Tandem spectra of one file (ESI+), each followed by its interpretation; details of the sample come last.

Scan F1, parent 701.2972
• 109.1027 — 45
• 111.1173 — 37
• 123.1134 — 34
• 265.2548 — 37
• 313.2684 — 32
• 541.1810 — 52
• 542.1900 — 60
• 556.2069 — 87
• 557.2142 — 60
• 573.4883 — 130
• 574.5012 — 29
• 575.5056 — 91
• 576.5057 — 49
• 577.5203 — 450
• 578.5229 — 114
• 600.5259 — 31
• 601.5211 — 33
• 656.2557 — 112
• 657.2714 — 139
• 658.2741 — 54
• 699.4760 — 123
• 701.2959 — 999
Best ion formula, uncertain: C39H42N4NaO7+. This ion alone may not settle the call. Eluted at 568 s.

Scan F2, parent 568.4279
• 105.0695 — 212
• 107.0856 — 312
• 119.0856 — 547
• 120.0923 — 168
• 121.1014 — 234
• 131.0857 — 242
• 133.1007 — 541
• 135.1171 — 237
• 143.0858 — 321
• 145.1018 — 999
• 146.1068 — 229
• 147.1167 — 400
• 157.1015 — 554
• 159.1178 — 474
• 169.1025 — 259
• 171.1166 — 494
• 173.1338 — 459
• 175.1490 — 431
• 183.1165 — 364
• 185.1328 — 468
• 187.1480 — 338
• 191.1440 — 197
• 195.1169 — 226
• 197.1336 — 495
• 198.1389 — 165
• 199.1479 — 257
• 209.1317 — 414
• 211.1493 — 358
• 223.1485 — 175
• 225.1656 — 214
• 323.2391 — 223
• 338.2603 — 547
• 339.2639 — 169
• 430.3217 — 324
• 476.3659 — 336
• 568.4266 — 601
Low-mass fragments fit 171.1166 C13H15+, 159.1178 C12H15+, 157.1015 C12H13+, 147.1167 C11H15+, 145.1018 C11H13+, 143.0858 C11H11+, 135.1171 C10H15+, 131.0857 C10H11+, 121.1014 C9H13+, 119.0856 C9H11+, 107.0856 C8H11+, 105.0695 C8H9+. Eluted at 580 s.

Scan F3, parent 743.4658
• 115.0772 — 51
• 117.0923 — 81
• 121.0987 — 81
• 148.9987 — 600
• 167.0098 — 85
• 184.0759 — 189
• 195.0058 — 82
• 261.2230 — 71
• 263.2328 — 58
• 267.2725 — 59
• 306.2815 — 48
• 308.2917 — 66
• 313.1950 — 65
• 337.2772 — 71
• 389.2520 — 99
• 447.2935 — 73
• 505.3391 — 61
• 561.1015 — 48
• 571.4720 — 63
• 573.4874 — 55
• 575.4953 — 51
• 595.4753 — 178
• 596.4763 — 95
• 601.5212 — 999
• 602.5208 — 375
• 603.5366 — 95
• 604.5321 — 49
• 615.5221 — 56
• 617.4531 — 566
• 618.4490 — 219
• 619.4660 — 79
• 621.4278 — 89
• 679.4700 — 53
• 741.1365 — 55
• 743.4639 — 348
Best ion formula, uncertain: C41H69NaO8P+. This ion alone may not settle the call. Confidence 0.63. Eluted at 596 s.
Annotated peaks: 117.0923 C6H13O2+ | 148.9987 C2H7NaO4P+ | 261.2230 C18H29O+ | 313.1950 C24H25+ | 595.4753 C39H63O4+ | 601.5212 C39H69O4+ | 743.4639 precursor

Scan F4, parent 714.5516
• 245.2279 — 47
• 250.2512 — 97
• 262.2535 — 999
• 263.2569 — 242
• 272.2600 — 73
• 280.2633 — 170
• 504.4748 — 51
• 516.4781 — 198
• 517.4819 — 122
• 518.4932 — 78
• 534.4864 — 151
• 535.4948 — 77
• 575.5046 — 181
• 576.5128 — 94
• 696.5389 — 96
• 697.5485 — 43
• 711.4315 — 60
A weak lead: HexCer 34:2;O3, C40H75NO9, [M+H]+. Confidence 0.52. Eluted at 597 s.
Annotated peaks: 245.2279 C18H29+ | 262.2535 C18H32N+ | 272.2600 C16H34NO2+ | 280.2633 C18H34NO+ | 516.4781 C34H62NO2+ | 517.4819 C31H65O5+ | 518.4932 C34H64NO2+ | 575.5046 C37H67O4+

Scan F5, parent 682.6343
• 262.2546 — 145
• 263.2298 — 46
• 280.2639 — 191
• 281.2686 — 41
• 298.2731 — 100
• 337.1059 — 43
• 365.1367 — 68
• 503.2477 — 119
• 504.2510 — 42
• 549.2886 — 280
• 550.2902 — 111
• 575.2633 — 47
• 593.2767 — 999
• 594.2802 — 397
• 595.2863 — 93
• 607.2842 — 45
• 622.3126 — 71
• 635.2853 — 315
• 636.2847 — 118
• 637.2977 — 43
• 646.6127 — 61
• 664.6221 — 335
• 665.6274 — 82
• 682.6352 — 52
Best ion formula, uncertain: C42H84NO5+. This scan alone may not settle the call. Much of the strong signal is not assigned to this ion. Eluted at 603 s.

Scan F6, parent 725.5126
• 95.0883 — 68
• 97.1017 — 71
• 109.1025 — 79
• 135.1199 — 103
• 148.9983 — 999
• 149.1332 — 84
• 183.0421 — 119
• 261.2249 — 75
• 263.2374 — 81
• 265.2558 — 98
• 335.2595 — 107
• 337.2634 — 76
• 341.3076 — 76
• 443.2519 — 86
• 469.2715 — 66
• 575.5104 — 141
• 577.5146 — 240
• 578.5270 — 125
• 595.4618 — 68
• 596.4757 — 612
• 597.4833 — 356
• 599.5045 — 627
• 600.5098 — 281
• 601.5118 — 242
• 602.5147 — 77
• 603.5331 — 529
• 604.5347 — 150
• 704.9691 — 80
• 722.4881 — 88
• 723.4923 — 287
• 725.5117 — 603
Composition C41H74O8P+; not identified further. This scan alone may not settle the call. Eluted at 608 s.

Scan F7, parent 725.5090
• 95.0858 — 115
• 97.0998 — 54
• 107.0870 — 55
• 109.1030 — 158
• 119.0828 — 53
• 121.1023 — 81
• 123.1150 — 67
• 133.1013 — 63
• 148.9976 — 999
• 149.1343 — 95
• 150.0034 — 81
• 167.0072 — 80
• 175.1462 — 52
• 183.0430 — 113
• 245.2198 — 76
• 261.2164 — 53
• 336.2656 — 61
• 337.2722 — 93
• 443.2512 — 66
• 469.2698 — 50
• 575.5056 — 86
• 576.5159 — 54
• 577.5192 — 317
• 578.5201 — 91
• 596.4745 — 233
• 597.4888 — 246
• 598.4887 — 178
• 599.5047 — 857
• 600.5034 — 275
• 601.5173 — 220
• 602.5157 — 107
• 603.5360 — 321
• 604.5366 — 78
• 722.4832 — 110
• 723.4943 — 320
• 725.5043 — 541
Low-mass fragments fit 133.1013 C10H13+, 95.0858 C7H11+. Eluted at 628 s.

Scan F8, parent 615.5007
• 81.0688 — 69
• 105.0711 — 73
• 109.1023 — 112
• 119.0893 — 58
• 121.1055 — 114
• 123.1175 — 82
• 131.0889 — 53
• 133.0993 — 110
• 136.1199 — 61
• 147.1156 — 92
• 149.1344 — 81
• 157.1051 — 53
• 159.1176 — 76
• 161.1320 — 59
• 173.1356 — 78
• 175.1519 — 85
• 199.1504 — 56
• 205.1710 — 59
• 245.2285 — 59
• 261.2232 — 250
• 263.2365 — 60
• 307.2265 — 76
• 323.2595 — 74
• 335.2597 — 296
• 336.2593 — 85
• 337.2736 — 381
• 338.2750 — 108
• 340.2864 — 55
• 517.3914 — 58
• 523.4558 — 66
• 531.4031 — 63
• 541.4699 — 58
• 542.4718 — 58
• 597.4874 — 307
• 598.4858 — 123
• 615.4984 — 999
Composition C39H67O5+; not identified further. This scan alone may not settle the call. Eluted at 630 s.

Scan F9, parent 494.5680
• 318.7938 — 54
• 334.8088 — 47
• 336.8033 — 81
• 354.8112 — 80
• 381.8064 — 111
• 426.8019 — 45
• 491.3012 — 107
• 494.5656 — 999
Reads as inorganic or metal-containing ion. Confidence 0.80. Eluted at 634 s.

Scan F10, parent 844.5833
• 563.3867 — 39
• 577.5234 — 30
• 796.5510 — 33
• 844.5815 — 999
Best ion formula, uncertain: C47H84NNaO8P+. Eluted at 637 s.

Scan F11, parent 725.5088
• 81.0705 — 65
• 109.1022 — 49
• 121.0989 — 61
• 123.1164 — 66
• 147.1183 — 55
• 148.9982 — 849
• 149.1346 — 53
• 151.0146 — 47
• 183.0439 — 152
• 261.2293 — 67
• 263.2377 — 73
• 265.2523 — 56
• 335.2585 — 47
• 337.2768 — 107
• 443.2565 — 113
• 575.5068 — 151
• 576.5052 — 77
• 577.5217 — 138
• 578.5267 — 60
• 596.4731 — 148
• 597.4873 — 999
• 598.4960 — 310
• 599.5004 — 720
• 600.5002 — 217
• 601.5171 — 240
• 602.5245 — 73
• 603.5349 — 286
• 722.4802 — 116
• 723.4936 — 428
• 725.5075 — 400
C39H75NaO8P+; most likely C39H75O8P as [M+Na]+. No structure assigned. Confidence 0.94. Eluted at 663 s.
Annotated peaks: 81.0705 C6H9+ | 109.1022 C8H13+ | 123.1164 C9H15+ | 148.9982 C2H7NaO4P+ | 183.0439 C12H7O2+ | 263.2377 C18H31O+ | 265.2523 C18H33O+ | 335.2585 C21H35O3+ | 443.2565 C23H40O6P+ | 575.5068 C37H67O4+ | 577.5217 C37H69O4+ | 599.5004 C37H68NaO4+ | 601.5171 C37H70NaO4+ | 603.5349 C37H72NaO4+ | 725.5075 precursor
Structure candidates for C39H75O8P [M+Na]+, most likely first: 1-palmitoyl-2-oleoyl-glycero-3-phosphoethanol, CCCCCCCCC=CCCCCCCCC(=O)OC(COC(=O)CCCCCCCCCCCCCCC)COP(=O)(O)OCC, p=30% | CCCCCCCCC=CCCCCCCCC(=O)OCC(COP(=O)(O)OCC)OC(=O)CCCCCCCCCCCCCCC, p=11% | other, p=59%

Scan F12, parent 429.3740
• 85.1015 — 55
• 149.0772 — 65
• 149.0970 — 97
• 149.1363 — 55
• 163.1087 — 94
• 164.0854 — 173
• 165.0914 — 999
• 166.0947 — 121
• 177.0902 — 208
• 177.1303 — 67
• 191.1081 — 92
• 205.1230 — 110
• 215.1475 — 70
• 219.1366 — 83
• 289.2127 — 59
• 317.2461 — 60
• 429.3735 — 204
C29H49O2+; most likely C29H48O2 as [M+H]+. No structure assigned. Likely class: Prenol lipids. This scan alone may not settle the call. Confidence 0.79. Eluted at 669 s.
Annotated peaks: 85.1015 C6H13+ | 149.0970 C10H13O+ | 165.0914 C10H13O2+ | 191.1081 C12H15O2+ | 205.1230 C13H17O2+ | 429.3735 precursor
Structure candidates for C29H48O2 [M+H]+, most likely first: Cc1c(C)c2c(c(C)c1O)CCC(C)(C=CCC(C)CCCC(C)CCCC(C)C)O2, p=17% | Cc1c(C)c2c(c(C)c1O)CCC(C)(CCCC(C)CCCC(C)CCC1CC1C)O2, p=5% | C=C(C)C(CCC(C)CCCC(C)C)CCC1(C)CCc2c(C)c(O)c(C)c(C)c2O1, p=4% | CCCCCCCCCCCCCC=CCC1(C)CCc2c(C)c(O)c(C)c(C)c2O1, p=3% | other, p=71%

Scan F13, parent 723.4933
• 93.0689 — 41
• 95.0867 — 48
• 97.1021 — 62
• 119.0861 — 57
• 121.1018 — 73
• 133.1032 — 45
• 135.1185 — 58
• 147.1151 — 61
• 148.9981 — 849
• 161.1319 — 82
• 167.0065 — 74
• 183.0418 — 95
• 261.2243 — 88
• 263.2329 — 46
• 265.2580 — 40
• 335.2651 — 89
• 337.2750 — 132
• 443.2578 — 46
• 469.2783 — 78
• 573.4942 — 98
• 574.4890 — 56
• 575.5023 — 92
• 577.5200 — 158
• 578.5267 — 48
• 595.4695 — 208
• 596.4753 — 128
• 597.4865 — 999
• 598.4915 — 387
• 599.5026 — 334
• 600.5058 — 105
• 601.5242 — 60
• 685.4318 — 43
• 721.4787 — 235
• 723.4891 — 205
Best ion formula, uncertain: C39H73NaO8P+. This ion alone may not settle the call. Confidence 0.77. Eluted at 671 s.
Annotated peaks: 95.0867 C7H11+ | 97.1021 C7H13+ | 119.0861 C9H11+ | 121.1018 C9H13+ | 148.9981 C2H7NaO4P+ | 161.1319 C12H17+ | 337.2750 C21H37O3+ | 443.2578 C23H40O6P+ | 575.5023 C35H68NaO4+ | 599.5026 C37H68NaO4+ | 723.4891 precursor

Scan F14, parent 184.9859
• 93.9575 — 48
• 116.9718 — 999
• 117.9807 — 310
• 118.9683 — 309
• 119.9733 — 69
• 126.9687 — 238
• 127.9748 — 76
Reads as inorganic or metal-containing ion. Confidence 0.80. Eluted at 690 s.

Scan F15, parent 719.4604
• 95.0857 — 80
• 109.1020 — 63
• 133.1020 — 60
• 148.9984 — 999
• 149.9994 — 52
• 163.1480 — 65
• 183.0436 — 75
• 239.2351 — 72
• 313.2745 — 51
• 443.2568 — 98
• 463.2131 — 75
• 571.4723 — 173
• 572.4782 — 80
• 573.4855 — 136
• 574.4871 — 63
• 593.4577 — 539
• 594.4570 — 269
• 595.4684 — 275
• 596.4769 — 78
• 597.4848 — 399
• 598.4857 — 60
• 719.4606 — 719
C39H69NaO8P+; most likely C39H69O8P as [M+Na]+. No structure assigned. Confidence 0.91. Eluted at 692 s.
Annotated peaks: 95.0857 C7H11+ | 109.1020 C8H13+ | 133.1020 C10H13+ | 148.9984 C2H7NaO4P+ | 163.1480 C12H19+ | 183.0436 C12H7O2+ | 313.2745 C19H37O3+ | 443.2568 C23H40O6P+ | 573.4855 C35H66NaO4+ | 597.4848 C37H66NaO4+ | 719.4606 precursor
Structure candidates for C39H69O8P [M+Na]+, most likely first: CCC=CCC=CCC=CCCCCCCCC(=O)OC(COC(=O)CCCCCCCC=CCCCCCC)COP(=O)(O)OCC, p=30% | CCC=CCC=CCC=CCCCCCCCCCC(=O)OC(COC(=O)CCCCCCCC=CCCCC)COP(=O)(O)OCC, p=4% | CCC=CCC=CCC=CCCCCCCCC(=O)OCC(COP(=O)(O)OCC)OC(=O)CCCCCCCC=CCCCCCC (in silico), p=4% | other, p=62%

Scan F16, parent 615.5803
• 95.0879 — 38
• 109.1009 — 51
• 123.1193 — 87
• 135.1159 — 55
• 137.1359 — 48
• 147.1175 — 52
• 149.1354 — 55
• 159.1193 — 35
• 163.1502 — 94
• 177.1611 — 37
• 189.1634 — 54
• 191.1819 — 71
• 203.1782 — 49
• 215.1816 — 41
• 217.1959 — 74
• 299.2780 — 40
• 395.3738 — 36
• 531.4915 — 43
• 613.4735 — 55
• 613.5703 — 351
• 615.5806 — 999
Composition C38H76N2NaO2+; not identified further. This ion alone may not settle the call. Eluted at 713 s.

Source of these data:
Source given for the study: food metagenome
Mass spectrometer: maXis
Method: dilution 1x
Material: chocolate mint
Dataset: GFOP - subsets - Qemistree
Accession: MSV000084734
